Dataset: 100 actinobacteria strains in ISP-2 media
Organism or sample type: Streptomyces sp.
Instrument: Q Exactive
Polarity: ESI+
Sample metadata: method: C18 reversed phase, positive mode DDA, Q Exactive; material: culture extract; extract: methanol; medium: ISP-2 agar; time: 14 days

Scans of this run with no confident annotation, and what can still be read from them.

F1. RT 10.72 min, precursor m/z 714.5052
120.966   45
123.042   3
137.057   2
145.998   3
164.008   100 C2H8NNaO4P+
205.035   3
401.206   5 C18H35NaO6P+
551.503   54
552.507   13
573.485   63 C35H66NaO4+ (C2H8NO4P lost)
574.489   15
671.466   15 C35H69NaO8P+ (C2H5N lost)
672.465   3
714.507   6 C37H74NNaO8P+ precursor
A weak lead: PE 32:0, C37H74NO8P, [M+Na]+. Estimated probability 0.70.

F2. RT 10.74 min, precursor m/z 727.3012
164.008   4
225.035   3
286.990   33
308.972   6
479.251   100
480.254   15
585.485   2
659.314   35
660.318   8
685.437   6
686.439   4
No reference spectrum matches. Formula candidates: C36H47N4O10S+ 0.11.

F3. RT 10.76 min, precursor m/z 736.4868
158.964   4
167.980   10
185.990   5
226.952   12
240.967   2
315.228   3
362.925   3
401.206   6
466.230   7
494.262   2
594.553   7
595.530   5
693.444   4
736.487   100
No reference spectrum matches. No formula scored well.

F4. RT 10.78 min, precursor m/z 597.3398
109.028   4
109.101   9 C8H13+
111.117   6 C8H15+
123.042   8
155.010   100 C3H8O5P+
158.964   3
172.980   4
226.951   7
240.967   9
242.925   4
256.941   8
317.063   5 C9H18O10P+
355.321   99 C22H43O3+
356.324   15
A weak lead: LPI 19:0, C28H55O12P, [M+H-H2O]+. Another ion of the same compound would help confirm this. Estimated probability 0.52.
